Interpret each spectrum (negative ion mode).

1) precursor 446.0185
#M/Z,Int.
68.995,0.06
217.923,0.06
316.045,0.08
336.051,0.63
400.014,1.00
Composition C17H12ClF3N3O4S-; not identified further.

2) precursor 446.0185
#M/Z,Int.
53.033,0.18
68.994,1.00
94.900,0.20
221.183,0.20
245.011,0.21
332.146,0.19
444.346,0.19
Tentative composition C17H12ClF3N3O4S-.
Peak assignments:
  68.994 CF3-

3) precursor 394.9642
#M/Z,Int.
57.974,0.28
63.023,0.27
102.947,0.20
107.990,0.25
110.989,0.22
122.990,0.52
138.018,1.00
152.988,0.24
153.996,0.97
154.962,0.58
[M-H]- of C14H8N2O8S2, probably Ellman's reagent, O=C(O)c1cc(SSc2ccc([N+](=O)[O-])c(C(=O)O)c2)ccc1[N+](=O)[O-].

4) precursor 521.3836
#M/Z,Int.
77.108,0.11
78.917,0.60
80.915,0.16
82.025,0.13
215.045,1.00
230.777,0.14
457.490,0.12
Tentative composition C31H53O6-. A better scan would help confirm this. Some main peaks are unassigned, so the spectrum may be mixed.

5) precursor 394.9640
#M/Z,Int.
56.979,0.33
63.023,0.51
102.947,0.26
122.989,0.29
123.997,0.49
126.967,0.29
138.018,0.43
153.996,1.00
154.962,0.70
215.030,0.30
[M-H]- of C14H8N2O8S2; best candidate, uncertain: Ellman's reagent, O=C(O)c1cc(SSc2ccc([N+](=O)[O-])c(C(=O)O)c2)ccc1[N+](=O)[O-].

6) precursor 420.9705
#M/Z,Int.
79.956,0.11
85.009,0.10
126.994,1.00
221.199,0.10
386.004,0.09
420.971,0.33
[M-H]- of C19H12Cl2O5S; best candidate, uncertain: Chlorophenol red, O=S1(=O)OC(c2ccc(O)c(Cl)c2)(c2ccc(O)c(Cl)c2)c2ccccc21. Class: Benzofurans.
Structure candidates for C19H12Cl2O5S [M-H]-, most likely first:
  0.54 Chlorophenol red, O=S1(=O)OC(c2ccc(O)c(Cl)c2)(c2ccc(O)c(Cl)c2)c2ccccc21
  0.26 O=C1C=CC(=C(c2ccc(O)c(Cl)c2)c2ccccc2S(=O)(=O)O)C=C1Cl
  0.20 none of these
Peak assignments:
  126.994 C6H4ClO-

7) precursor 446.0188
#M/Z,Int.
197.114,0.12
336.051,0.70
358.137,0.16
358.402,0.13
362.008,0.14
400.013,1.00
Tentative composition C17H12ClF3N3O4S-.

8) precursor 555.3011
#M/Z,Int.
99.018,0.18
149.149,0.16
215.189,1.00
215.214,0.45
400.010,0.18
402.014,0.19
Tentative composition C25H47O13-. A better scan would help confirm this. Some main peaks are unassigned, so the spectrum may be mixed.

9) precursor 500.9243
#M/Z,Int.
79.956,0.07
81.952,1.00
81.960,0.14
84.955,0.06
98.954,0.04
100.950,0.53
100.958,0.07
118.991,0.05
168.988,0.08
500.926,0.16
Reads as inorganic or metal-containing ion.

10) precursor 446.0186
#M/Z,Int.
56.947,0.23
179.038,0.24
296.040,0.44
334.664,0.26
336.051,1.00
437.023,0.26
Tentative composition C17H12ClF3N3O4S-.

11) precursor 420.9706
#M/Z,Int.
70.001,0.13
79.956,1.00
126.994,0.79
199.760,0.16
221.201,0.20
Tentatively Chlorophenol red, O=S1(=O)OC(c2ccc(O)c(Cl)c2)(c2ccc(O)c(Cl)c2)c2ccccc21 or a related isomer (C19H12Cl2O5S, [M-H]-). Class: Benzofurans.
Structure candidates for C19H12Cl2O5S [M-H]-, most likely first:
  0.41 Chlorophenol red, O=S1(=O)OC(c2ccc(O)c(Cl)c2)(c2ccc(O)c(Cl)c2)c2ccccc21
  0.22 O=C1C=CC(=C(c2ccc(O)c(Cl)c2)c2ccccc2S(=O)(=O)O)C=C1Cl
  0.37 none of these
Peak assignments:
  126.994 C6H4ClO-

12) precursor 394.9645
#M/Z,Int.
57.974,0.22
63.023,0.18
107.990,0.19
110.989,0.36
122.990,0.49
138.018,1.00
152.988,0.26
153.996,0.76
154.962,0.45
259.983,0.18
[M-H]- of C14H8N2O8S2, probably Ellman's reagent, O=C(O)c1cc(SSc2ccc([N+](=O)[O-])c(C(=O)O)c2)ccc1[N+](=O)[O-].

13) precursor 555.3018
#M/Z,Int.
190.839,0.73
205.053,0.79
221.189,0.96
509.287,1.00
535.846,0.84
Tentative composition C25H47O13-. A better scan would help confirm this. Some main peaks are unassigned, so the spectrum may be mixed.

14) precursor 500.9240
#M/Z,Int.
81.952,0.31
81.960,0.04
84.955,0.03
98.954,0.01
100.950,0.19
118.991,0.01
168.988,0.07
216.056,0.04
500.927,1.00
Reads as inorganic or metal-containing ion.

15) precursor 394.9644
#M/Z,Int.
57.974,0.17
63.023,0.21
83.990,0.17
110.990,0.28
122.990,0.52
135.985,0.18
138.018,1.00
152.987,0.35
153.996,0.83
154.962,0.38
[M-H]- of C14H8N2O8S2, probably Ellman's reagent, O=C(O)c1cc(SSc2ccc([N+](=O)[O-])c(C(=O)O)c2)ccc1[N+](=O)[O-].
